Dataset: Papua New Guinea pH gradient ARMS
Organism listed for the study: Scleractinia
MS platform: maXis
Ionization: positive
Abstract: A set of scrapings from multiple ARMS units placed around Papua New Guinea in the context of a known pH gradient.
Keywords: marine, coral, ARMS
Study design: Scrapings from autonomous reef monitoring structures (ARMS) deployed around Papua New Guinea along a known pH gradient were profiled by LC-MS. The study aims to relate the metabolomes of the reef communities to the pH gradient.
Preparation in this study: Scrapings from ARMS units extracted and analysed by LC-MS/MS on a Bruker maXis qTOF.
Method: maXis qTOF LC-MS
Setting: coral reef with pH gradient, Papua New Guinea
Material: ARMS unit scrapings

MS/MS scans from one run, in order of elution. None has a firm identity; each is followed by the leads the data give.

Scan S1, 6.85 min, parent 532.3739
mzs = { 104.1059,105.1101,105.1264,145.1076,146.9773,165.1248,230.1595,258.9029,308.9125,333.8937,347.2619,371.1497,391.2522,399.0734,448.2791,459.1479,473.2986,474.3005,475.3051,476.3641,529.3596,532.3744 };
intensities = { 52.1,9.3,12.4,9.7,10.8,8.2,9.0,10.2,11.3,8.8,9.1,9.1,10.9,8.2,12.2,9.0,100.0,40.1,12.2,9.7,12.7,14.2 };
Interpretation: A weak lead: LPC O-18:0, C26H56NO6P, [M+Na]+.
Peak assignments: 104.1059 C5H14NO+; 165.1248 C9H18NaO+; 448.2791 C20H44NNaO6P+ (C6H12 lost); 473.2986 C23H47NaO6P+ (C3H9N lost); 532.3744 C26H56NNaO6P+ precursor

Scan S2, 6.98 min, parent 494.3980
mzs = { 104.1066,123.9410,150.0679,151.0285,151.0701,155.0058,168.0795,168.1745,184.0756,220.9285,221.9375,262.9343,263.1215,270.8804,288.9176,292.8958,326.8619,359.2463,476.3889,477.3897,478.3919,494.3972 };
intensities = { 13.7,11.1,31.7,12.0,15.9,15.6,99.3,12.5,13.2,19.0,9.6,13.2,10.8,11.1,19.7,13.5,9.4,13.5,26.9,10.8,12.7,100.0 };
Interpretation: Ion formula probably C26H57NO5P+. This scan alone may not settle the call.

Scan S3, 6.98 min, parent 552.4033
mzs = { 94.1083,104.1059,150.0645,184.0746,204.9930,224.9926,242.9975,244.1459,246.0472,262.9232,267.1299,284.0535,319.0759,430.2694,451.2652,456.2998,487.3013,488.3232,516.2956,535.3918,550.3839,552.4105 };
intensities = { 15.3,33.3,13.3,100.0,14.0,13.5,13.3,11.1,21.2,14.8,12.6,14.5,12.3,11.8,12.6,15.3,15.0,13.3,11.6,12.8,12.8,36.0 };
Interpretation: Ion formula probably C28H59NO7P+. This scan alone may not settle the call.

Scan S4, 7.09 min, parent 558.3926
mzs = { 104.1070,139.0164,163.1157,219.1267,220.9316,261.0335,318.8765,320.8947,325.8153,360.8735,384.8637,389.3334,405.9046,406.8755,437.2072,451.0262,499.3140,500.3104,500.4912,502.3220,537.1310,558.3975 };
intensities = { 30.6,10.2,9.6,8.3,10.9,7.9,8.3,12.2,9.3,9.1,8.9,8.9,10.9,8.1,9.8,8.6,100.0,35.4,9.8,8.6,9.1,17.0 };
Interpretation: Ion C28H58NNaO6P+, likely [M+Na]+ of C28H58NO6P; structure open. Likely class: Glycerophospholipids. This scan alone may not settle the call.
Peak assignments: 104.1070 C5H14NO+; 499.3140 C25H49NaO6P+ (C3H9N lost); 500.3104 C24H48NNaO6P+ (C4H10 lost); 502.3220 C24H50NNaO6P+ (C4H8 lost)

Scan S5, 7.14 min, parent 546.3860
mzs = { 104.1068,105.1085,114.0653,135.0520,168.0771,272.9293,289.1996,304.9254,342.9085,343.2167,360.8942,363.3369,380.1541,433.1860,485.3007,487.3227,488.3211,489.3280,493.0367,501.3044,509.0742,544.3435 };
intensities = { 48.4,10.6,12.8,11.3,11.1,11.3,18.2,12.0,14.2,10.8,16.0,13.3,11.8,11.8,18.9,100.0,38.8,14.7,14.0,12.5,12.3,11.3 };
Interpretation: Ion formula probably C27H58NNaO6P+. Much of the strong signal is not assigned to this ion.

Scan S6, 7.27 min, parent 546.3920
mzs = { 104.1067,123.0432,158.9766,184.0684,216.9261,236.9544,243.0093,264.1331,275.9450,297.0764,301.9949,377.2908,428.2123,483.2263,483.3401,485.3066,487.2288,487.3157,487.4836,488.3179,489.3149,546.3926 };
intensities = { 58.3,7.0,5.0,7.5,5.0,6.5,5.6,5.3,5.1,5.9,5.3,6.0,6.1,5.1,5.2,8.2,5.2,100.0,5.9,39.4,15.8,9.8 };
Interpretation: Ion formula probably C27H58NNaO6P+.
Candidates for C27H58NO6P [M+Na]+, with the chance of each: Edelfosine, CCCCCCCCCCCCCCCCCCOCC(COP(=O)([O-])OCC[N+](C)(C)C)OC, p=0.46; something else, p=0.54
Peak assignments: 104.1067 C5H14NO+; 487.3157 C24H49NaO6P+ (C3H9N lost); 546.3926 C27H58NNaO6P+ precursor

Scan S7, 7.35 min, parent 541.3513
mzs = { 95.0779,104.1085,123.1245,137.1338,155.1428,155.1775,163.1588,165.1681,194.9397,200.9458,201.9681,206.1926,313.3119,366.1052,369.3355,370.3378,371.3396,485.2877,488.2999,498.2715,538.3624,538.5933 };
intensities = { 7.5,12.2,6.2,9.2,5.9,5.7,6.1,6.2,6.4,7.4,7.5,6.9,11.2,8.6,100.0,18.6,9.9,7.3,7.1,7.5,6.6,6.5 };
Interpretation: A weak lead: LPG 20:0, C26H53O9P, [M+H]+.
Peak assignments: 137.1338 C10H17+; 155.1428 C10H19O+; 155.1775 C11H23+; 313.3119 C20H41O2+; 369.3355 C23H45O3+ (C3H9O6P lost); 485.2877 C22H46O9P+ (C4H8 lost)

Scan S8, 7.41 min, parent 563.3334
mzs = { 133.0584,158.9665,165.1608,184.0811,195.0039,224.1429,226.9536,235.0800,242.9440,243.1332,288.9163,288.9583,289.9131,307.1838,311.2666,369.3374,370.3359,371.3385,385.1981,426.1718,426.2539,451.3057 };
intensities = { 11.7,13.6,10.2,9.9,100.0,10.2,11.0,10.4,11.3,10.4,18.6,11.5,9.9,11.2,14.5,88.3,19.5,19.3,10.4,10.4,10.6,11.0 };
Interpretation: A weak lead: LPG 20:0, C26H53O9P, [M+Na]+.
Peak assignments: 369.3374 C23H45O3+ (C3H8NaO6P lost); 385.1981 C16H34O8P+ (C10H19NaO lost)

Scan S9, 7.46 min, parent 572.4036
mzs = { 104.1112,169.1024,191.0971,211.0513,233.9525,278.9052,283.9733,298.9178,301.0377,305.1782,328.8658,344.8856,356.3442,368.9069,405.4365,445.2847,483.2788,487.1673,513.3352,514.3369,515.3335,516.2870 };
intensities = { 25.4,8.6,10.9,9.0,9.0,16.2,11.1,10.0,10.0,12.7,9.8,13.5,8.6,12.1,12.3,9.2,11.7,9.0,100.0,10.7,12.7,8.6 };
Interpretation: Ion formula probably C29H60NNaO6P+.
Candidates for C29H60NO6P [M+Na]+, with the chance of each: CCCCCCCCCCCCCCCCCCOCC1(COP(=O)([O-])OCC[N+](C)(C)C)CCCO1, p=0.38; 2-acetyloxydocosyl 2-(trimethylazaniumyl)ethyl phosphate, CCCCCCCCCCCCCCCCCCCCC(COP(=O)([O-])OCC[N+](C)(C)C)OC(C)=O, p=0.06; C=CCOCC(COP(=O)([O-])OCC[N+](C)(C)C)OCCCCCCCCCCCCCCCCCC, p=0.04; something else, p=0.52
Peak assignments: 169.1024 C13H13+; 513.3352 C26H51NaO6P+ (C3H9N lost)

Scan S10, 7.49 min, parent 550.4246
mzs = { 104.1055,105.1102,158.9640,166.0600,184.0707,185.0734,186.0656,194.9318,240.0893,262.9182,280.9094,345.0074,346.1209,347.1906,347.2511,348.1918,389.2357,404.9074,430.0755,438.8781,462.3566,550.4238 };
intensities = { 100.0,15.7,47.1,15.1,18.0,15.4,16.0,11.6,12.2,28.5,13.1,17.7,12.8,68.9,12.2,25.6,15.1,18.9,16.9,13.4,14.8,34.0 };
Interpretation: Ion formula probably C29H61NO6P+. Much of the strong signal is not assigned to this ion.

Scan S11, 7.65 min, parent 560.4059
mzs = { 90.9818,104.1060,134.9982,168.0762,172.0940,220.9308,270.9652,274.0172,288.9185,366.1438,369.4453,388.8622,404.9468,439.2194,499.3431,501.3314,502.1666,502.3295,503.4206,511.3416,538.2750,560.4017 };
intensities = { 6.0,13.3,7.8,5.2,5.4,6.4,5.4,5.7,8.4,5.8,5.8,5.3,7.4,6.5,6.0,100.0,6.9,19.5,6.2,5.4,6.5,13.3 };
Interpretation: Likely the lipid LPC O-20:0 (C28H60NO6P, [M+Na]+). This scan alone may not settle the call.
Peak assignments: 104.1060 C5H14NO+; 172.0940 C6H15NNaO3+; 501.3314 C25H51NaO6P+ (C3H9N lost); 502.3295 C24H50NNaO6P+ (C4H10 lost); 560.4017 C28H60NNaO6P+ precursor

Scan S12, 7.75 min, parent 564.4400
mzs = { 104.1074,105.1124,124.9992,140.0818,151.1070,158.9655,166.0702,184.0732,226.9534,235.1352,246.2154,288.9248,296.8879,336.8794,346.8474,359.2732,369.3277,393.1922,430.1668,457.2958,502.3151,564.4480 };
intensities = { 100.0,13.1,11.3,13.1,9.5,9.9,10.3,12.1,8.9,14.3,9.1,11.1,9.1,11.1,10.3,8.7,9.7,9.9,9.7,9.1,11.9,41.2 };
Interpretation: Ion formula probably C30H63NO6P+.
Peak assignments: 104.1074 C5H14NO+; 124.9992 C2H6O4P+; 359.2732 C20H40O3P+

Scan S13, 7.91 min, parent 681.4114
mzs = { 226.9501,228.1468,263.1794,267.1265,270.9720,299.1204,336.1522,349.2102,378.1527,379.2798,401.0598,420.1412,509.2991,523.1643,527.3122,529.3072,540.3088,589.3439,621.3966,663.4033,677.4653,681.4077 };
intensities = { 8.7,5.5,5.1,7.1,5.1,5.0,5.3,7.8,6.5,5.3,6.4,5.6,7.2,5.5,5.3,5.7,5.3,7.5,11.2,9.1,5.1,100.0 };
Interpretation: Ion formula probably C42H58NaO6+. Another ion of the same compound would help confirm this.

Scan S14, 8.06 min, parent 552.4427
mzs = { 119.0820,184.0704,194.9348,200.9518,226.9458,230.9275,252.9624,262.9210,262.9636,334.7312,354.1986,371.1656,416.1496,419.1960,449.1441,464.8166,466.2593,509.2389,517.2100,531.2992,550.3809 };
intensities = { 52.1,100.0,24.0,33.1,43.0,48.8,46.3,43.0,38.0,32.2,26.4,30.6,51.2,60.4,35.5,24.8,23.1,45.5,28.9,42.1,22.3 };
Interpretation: Ion formula probably C29H63NO6P+. This scan alone may not settle the call. Much of the strong signal is not assigned to this ion.

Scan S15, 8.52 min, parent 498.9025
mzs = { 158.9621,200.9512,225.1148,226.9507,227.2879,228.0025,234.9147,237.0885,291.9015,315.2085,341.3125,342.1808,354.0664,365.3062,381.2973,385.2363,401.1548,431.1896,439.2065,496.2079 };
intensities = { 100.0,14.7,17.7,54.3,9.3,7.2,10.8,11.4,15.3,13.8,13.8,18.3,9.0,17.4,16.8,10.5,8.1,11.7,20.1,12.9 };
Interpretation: Reads as inorganic or metal-containing ion. This scan alone may not settle the call.

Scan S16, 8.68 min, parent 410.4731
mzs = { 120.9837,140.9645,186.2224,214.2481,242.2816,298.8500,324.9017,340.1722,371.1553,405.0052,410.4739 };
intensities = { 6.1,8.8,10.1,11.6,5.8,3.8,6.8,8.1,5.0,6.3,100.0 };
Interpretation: Ion formula probably C28H60N+.

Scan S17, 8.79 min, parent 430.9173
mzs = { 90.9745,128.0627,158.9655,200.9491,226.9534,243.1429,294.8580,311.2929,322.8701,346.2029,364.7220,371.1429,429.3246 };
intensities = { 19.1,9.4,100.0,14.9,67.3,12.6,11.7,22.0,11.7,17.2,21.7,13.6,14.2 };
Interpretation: Reads as inorganic or metal-containing ion.

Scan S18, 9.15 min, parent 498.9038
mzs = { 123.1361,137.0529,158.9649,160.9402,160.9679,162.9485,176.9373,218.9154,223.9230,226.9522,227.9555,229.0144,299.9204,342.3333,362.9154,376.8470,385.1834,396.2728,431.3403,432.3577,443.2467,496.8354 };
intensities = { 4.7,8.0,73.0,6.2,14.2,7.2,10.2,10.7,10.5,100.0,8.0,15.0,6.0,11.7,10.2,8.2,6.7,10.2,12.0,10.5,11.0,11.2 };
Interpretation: Reads as inorganic or metal-containing ion. This scan alone may not settle the call.

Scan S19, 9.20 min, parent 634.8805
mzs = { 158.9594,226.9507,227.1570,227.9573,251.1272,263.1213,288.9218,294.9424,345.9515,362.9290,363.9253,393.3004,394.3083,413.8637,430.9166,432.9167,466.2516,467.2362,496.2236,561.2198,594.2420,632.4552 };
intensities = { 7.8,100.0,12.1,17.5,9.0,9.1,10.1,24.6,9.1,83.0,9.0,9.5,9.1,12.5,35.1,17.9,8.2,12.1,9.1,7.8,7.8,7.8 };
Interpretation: Reads as inorganic or metal-containing ion. This scan alone may not settle the call.

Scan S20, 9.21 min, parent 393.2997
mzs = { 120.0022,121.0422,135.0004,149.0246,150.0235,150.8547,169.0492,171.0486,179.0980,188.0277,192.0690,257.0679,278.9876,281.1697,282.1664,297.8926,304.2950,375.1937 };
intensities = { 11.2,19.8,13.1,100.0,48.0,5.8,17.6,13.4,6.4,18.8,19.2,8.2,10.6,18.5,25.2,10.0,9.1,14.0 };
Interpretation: Composition C22H42NaO4+; not identified further. This scan alone may not settle the call.

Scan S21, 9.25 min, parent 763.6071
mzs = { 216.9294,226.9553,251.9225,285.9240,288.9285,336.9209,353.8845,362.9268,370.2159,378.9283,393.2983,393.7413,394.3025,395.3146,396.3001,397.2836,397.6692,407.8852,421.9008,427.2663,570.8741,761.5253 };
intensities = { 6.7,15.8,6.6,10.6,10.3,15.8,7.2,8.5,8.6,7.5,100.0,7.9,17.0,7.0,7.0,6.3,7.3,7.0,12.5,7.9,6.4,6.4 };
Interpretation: Composition C44H84NaO8+; not identified further. This scan alone may not settle the call.

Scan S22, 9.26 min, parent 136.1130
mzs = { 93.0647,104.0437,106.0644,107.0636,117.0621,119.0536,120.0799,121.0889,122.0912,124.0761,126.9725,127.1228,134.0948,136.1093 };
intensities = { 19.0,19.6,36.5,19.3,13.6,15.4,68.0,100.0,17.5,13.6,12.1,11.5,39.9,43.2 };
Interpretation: Composition C9H14N+; not identified further. This scan alone may not settle the call.
Peak assignments: 106.0644 C7H8N+ (C2H6 lost); 120.0799 C8H10N+ (CH4 lost)
